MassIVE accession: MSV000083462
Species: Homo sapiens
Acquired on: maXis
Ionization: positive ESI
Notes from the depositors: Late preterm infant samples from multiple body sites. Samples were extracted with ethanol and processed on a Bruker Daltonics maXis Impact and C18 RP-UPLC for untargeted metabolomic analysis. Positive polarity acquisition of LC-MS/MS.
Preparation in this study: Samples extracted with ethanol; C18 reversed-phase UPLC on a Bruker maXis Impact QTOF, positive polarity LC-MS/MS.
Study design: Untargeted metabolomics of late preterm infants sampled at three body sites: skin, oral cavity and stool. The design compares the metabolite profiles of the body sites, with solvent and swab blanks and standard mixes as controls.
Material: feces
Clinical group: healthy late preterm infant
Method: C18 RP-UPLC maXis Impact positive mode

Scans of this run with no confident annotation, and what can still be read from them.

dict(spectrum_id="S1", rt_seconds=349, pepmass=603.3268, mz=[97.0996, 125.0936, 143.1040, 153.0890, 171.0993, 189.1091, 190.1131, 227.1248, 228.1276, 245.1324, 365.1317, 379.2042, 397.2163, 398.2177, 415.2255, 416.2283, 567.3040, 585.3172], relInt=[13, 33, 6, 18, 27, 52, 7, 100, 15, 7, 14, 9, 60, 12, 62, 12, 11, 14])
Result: Neutral losses: H2O to 585.3172, 2 H2O to 567.3040. No formula scored well. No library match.

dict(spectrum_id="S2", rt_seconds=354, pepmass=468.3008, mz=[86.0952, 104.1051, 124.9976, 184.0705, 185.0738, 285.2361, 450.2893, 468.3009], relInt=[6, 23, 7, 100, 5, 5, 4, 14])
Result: Fragments with one fitting formula: 86.0952 C5H12N+. No formula scored well. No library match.

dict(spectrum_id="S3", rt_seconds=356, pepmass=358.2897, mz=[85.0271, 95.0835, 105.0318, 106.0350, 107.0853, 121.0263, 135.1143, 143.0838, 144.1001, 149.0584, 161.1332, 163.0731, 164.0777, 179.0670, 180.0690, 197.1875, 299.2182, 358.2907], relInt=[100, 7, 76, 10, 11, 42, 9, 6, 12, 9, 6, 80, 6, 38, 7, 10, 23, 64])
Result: Neutral losses: C3H9N to 299.2182. No formula scored well. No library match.

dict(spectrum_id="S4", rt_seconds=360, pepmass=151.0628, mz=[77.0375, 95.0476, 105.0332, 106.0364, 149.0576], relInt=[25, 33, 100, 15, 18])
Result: C6H7N4O+; most likely C6H6N4O as [M+H]+. No structure assigned. A better scan would help confirm this. Estimated probability 0.82.

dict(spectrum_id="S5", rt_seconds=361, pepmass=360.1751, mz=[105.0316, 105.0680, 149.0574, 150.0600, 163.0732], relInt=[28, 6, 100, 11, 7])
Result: Formula candidates: C19H26N3O2S+, score 0.31. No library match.

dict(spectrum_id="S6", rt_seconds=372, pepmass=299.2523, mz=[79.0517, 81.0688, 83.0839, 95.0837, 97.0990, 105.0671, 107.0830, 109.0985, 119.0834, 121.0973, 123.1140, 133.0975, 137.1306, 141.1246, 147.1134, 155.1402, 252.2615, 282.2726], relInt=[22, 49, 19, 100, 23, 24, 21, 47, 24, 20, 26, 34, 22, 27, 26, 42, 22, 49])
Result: Fragments with one fitting formula: 83.0839 C6H11+. No formula scored well. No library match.

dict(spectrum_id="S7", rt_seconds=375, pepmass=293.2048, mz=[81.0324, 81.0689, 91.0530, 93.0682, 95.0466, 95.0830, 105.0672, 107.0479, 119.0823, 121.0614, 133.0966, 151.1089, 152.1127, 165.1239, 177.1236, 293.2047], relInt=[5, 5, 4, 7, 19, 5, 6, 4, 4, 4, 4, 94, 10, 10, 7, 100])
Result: Formula candidates: C13H29N2O5+, score 0.12. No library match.

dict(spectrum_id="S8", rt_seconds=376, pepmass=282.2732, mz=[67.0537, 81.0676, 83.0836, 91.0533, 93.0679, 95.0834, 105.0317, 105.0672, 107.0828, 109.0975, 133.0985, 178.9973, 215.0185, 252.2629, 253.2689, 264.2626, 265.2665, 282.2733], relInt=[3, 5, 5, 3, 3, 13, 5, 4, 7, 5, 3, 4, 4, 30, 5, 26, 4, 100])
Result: Neutral losses: H2O to 264.2626, CH2O to 252.2629. No formula scored well. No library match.

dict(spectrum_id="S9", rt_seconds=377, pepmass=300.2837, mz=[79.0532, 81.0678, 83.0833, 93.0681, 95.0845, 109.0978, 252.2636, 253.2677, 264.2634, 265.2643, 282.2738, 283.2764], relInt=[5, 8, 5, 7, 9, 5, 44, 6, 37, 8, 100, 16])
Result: Neutral losses: H2O to 282.2738, 2 H2O to 264.2634. No formula scored well. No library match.

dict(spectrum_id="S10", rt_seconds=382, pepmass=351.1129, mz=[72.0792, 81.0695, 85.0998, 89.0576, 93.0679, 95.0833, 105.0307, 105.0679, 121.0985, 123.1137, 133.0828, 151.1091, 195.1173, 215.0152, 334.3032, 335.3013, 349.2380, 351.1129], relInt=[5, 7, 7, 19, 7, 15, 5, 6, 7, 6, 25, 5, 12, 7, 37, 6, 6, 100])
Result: Fragments with one fitting formula: 85.0998 C6H13+, 72.0792 C4H10N+. No formula scored well. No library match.

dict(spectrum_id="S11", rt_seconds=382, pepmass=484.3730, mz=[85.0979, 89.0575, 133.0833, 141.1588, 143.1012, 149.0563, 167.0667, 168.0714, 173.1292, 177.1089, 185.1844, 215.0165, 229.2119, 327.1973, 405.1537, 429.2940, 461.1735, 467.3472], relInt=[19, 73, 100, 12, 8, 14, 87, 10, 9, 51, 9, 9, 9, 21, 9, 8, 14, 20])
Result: Neutral losses: NH3 to 467.3472. No formula scored well. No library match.

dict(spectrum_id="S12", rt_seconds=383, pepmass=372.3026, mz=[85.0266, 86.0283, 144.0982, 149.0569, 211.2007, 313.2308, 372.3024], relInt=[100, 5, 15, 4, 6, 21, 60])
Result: Neutral losses: C3H9N to 313.2308. Formula candidates: C23H38N3O+, score 0.21. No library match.

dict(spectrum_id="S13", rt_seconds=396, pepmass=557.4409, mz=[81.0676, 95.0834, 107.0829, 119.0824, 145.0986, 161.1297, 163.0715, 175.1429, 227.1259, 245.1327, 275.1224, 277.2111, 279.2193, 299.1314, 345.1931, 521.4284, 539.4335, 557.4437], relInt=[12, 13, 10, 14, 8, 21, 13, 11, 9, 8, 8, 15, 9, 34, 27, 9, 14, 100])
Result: Neutral losses: H2O to 539.4335. No formula scored well. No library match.

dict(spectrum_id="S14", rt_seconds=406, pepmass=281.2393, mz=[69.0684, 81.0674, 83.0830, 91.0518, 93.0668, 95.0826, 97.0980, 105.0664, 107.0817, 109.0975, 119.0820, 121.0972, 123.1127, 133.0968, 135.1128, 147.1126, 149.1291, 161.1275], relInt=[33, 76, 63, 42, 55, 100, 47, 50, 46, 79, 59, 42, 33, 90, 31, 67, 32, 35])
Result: Fragments with one fitting formula: 69.0684 C5H9+. No formula scored well. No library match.

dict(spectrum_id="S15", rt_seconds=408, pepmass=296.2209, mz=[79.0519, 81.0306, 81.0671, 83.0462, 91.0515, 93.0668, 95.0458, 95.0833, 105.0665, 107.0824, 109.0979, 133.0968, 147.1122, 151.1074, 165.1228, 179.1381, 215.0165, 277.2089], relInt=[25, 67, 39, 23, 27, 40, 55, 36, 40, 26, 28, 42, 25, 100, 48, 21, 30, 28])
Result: Tentative composition C17H30NO3+. A better scan would help confirm this. Much of the strong signal is not assigned to this ion.
